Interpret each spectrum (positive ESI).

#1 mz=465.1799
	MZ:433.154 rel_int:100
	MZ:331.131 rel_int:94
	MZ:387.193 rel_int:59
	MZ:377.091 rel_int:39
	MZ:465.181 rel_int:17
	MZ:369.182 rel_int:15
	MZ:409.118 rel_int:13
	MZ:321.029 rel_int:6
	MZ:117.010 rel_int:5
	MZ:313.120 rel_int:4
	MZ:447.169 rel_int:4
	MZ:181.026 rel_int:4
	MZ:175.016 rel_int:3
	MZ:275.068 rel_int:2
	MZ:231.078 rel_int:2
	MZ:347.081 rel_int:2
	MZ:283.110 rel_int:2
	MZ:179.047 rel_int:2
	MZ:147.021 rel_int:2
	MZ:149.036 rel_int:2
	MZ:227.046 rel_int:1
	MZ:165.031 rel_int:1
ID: Losses from the precursor: CH4O to 433.154, C4H8 to 409.118. Tentative formulas, best first: C20H35O8P2+ 0.54. Top candidate: [M+H]+ of C20H34O8P2. Under C20H35O8P2+: main product ions: 447.169 C20H33O7P2+, 433.154 C19H31O7P2+, 409.118 C16H27O8P2+, 377.091 C15H23O7P2+, 369.182 C19H30O5P+, 321.029 C11H15O7P2+, 313.120 C15H22O5P+. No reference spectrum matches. Retention 4.3 min.

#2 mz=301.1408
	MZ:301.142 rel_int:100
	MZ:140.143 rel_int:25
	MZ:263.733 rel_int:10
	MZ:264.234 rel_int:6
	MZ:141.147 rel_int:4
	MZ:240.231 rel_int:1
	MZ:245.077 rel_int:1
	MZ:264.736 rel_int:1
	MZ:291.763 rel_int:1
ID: The ion is C16H22NaO4+. This ion alone may not settle the call. Retention 4.4 min.

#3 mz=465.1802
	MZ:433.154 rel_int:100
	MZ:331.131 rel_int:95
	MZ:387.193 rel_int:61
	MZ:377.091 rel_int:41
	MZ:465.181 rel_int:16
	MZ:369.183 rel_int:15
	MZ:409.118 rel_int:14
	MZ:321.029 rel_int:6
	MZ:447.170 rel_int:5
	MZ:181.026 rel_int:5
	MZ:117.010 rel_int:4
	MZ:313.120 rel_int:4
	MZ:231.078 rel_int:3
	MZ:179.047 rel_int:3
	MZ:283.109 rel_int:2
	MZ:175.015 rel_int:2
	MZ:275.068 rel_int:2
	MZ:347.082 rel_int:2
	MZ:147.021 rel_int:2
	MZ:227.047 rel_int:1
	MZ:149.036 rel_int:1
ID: Losses from the precursor: CH4O to 433.154, C4H8 to 409.118. Tentative formulas, best first: C20H35O8P2+ 0.38. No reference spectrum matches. Retention 4.5 min.

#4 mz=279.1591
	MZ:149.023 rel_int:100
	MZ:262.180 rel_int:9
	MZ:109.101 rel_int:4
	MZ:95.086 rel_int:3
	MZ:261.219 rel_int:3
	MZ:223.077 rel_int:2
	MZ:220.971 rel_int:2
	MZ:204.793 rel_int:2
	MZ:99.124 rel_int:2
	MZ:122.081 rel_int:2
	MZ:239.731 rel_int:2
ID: Likely formula C16H22O4 ([M+H]+, ion C16H23O4+). Likely class: Benzene and substituted derivatives. Retention 4.7 min.
Peak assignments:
109.101 C8H13+ (C8H10O4 lost)
149.023 C8H5O3+ (C8H18O lost)
Possible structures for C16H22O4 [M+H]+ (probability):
Dibutyl phthalate, CCCCOC(=O)c1ccccc1C(=O)OCCCC, p=30%
Diisobutyl phthalate, CC(C)COC(=O)c1ccccc1C(=O)OCC(C)C, p=7%
MEHP, CCCCC(CC)COC(=O)c1ccccc1C(=O)O, p=5%
none of these, p=58%

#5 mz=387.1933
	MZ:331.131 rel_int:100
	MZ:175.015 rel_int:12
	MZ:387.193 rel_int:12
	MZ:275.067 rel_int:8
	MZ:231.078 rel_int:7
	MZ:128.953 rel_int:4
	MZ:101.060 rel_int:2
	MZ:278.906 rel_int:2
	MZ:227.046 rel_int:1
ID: Losses from the precursor: C4H8 to 331.131. Tentative formulas, best first: C19H32O6P+ 0.20. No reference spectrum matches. Retention 4.8 min.

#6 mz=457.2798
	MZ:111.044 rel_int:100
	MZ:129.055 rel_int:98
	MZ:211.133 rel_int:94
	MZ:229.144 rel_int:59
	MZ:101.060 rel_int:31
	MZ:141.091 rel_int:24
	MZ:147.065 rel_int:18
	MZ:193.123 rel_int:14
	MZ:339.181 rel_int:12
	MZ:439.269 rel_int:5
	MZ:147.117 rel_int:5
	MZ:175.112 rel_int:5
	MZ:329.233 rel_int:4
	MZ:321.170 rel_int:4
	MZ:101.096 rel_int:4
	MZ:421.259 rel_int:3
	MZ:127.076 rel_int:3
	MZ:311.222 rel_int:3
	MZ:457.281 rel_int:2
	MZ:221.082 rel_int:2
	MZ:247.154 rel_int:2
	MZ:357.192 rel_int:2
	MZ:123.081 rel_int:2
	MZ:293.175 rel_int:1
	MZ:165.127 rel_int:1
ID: Tentative composition C24H41O8+. Retention 4.8 min.
Peak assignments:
101.060 C5H9O2+
111.044 C6H7O2+
129.055 C6H9O3+
141.091 C8H13O2+
147.065 C6H11O4+
147.117 C11H15+
175.112 C12H15O+
193.123 C12H17O2+
211.133 C12H19O3+
229.144 C12H21O4+
329.233 C18H33O5+ (C6H8O3 lost)
339.181 C18H27O6+ (C6H14O2 lost)
439.269 C24H39O7+ (H2O lost)
457.281 C24H41O8+ precursor

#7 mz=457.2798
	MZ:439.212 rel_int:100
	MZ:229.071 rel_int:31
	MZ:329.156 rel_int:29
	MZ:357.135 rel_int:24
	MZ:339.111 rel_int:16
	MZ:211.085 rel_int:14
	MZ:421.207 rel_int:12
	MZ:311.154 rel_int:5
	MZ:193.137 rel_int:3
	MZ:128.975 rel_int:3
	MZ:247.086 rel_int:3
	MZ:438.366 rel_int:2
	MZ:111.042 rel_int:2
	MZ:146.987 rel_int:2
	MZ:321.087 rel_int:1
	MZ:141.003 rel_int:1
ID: Tentative composition C24H41O8+. A better scan would help confirm this. Much of the strong signal is not assigned to this ion. Retention 4.9 min.

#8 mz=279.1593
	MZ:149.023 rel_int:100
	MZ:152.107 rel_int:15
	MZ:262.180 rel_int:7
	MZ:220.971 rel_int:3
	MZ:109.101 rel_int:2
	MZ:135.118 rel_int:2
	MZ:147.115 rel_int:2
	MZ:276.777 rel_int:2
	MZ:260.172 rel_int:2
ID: Likely formula C16H22O4 ([M+H]+, ion C16H23O4+). Likely class: Benzene and substituted derivatives. A better scan would help confirm this. Retention 4.9 min.
Peak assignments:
149.023 C8H5O3+ (C8H18O lost)
Possible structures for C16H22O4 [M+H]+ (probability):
Diisobutyl phthalate, CC(C)COC(=O)c1ccccc1C(=O)OCC(C)C, p=27%
Dibutyl phthalate, CCCCOC(=O)c1ccccc1C(=O)OCCCC, p=7%
MEHP, CCCCC(CC)COC(=O)c1ccccc1C(=O)O, p=4%
none of these, p=62%

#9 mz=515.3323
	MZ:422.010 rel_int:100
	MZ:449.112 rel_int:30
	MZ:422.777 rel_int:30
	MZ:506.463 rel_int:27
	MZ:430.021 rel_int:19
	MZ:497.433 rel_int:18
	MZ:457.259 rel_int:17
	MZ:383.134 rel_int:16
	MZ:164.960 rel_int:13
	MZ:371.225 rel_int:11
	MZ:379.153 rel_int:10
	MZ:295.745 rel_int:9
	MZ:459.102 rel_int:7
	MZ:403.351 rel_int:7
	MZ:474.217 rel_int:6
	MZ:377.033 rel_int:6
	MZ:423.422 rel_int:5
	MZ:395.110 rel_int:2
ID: Tentative composition C26H47N2O8+. This ion alone may not settle the call. Much of the strong signal is not assigned to this ion. Retention 4.9 min.

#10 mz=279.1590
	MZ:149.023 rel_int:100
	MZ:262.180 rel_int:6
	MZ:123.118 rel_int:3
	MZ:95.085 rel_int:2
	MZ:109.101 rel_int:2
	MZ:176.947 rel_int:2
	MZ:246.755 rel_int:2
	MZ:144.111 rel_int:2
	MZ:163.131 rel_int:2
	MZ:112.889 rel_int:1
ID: Likely formula C16H22O4 ([M+H]+, ion C16H23O4+). Likely class: Benzene and substituted derivatives. Retention 5.0 min.
Peak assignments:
149.023 C8H5O3+ (C8H18O lost)
Possible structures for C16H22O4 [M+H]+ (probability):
Dibutyl phthalate, CCCCOC(=O)c1ccccc1C(=O)OCCCC, p=30%
Diisobutyl phthalate, CC(C)COC(=O)c1ccccc1C(=O)OCC(C)C, p=7%
MEHP, CCCCC(CC)COC(=O)c1ccccc1C(=O)O, p=5%
none of these, p=58%

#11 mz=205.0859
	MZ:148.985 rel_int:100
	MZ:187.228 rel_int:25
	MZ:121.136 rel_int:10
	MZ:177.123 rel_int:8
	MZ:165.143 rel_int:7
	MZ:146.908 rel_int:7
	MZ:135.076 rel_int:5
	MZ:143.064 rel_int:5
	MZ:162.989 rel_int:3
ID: Likely inorganic or metal-containing ion. A better scan would help confirm this. Retention 5.0 min.

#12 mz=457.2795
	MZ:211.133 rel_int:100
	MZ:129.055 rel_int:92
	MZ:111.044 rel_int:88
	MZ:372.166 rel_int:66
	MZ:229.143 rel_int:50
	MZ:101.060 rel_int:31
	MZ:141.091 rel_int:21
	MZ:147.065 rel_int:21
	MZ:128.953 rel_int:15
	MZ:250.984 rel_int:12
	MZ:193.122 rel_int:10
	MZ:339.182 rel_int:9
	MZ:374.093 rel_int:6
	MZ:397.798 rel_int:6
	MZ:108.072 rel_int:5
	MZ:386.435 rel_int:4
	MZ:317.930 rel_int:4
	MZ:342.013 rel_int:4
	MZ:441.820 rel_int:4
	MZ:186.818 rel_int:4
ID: Tentative composition C24H41O8+. Retention 5.0 min.
Peak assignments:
101.060 C5H9O2+
111.044 C6H7O2+
129.055 C6H9O3+
141.091 C8H13O2+
147.065 C6H11O4+
193.122 C12H17O2+
211.133 C12H19O3+
229.143 C12H21O4+

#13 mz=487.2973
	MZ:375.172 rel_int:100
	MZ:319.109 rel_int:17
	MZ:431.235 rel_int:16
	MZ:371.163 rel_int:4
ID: Likely formula C29H43O4P ([M+H]+, ion C29H44O4P+). Likely class: Organic phosphoric acids and derivatives. Retention 5.2 min.
Peak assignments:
319.109 C17H20O4P+ (C12H24 lost)
375.172 C21H28O4P+ (C8H16 lost)
431.235 C25H36O4P+ (C4H8 lost)
Possible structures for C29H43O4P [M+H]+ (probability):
CC(C)(C)c1cc2c(c(C(C)(C)C)c1)OP(=O)(O)Oc1c(cc(C(C)(C)C)cc1C(C)(C)C)C2, p=32%
none of these, p=68%

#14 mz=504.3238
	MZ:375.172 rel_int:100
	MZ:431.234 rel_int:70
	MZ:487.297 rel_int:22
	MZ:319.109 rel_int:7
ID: Tentative composition C29H47NO4P+. Retention 5.2 min.
Peak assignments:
319.109 C17H20O4P+ (C12H27N lost)
375.172 C21H28O4P+ (C8H19N lost)
431.234 C25H36O4P+ (C4H11N lost)
487.297 C29H44O4P+ (NH3 lost)
Possible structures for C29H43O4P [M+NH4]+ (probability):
CC(C)(C)c1cc2c(c(C(C)(C)C)c1)OP(=O)(O)Oc1c(cc(C(C)(C)C)cc1C(C)(C)C)C2, p=47%
none of these, p=53%

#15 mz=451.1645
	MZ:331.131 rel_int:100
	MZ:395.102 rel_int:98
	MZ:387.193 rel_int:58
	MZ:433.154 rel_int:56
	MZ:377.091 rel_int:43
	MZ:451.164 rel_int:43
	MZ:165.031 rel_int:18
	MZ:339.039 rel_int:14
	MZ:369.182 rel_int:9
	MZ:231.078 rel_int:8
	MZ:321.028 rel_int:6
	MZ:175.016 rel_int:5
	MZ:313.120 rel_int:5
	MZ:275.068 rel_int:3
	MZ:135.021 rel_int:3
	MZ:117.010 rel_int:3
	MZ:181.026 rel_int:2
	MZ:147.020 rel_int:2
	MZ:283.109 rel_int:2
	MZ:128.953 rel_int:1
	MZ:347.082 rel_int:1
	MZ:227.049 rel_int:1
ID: Losses from the precursor: H2O to 433.154, C4H8 to 395.102. Tentative formulas, best first: C19H33O8P2+ 0.32. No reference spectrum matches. Retention 5.2 min.

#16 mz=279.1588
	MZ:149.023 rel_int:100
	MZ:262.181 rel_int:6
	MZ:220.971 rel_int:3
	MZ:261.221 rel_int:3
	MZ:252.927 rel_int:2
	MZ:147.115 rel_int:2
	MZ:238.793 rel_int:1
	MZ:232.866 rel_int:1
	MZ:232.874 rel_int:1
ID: The ion is C16H23O4+. Likely class: Benzene and substituted derivatives. A better scan would help confirm this. Retention 5.3 min.
Peak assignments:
149.023 C8H5O3+ (C8H18O lost)
Possible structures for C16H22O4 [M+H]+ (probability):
Dibutyl phthalate, CCCCOC(=O)c1ccccc1C(=O)OCCCC, p=27%
Diisobutyl phthalate, CC(C)COC(=O)c1ccccc1C(=O)OCC(C)C, p=6%
Octyl hydrogen phthalate, CCCCCCCCOC(=O)c1ccccc1C(=O)O, p=5%
none of these, p=62%

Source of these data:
Sample origin: Homo sapiens
Acquired on: LTQ Orbitrap Velos
Study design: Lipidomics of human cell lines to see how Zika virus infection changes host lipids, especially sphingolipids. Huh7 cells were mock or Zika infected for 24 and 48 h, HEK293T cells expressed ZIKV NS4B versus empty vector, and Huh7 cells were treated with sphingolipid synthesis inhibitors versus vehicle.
Method: positive ion mode lipidomics, LC-MS/MS
Strain: Huh7 cell line
Time: 48 h post infection
Treatment: Zika virus infection
Material: cultured cells (lipid extract)
Title: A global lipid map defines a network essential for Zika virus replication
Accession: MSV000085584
